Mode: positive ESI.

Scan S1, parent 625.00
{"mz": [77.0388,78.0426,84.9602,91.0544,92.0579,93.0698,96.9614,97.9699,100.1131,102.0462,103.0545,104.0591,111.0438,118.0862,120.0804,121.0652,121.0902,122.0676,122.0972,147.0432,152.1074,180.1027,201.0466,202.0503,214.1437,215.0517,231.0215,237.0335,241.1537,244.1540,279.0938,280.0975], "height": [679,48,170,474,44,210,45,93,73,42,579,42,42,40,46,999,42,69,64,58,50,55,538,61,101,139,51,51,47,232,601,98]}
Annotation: Likely inorganic or metal-containing ion. A better scan would help confirm this. RT 1.1 min.

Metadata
Source given for the study: cover crops
Study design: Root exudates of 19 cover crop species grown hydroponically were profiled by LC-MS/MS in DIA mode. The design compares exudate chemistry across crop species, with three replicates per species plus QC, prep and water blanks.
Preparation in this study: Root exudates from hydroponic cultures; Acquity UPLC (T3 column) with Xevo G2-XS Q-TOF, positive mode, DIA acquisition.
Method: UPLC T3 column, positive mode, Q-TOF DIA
Setting: hydroponic
Material: root exudate
Title: CoverCrop RootExudates LCMS/MS DIA
Keywords: cover crops, root exudates
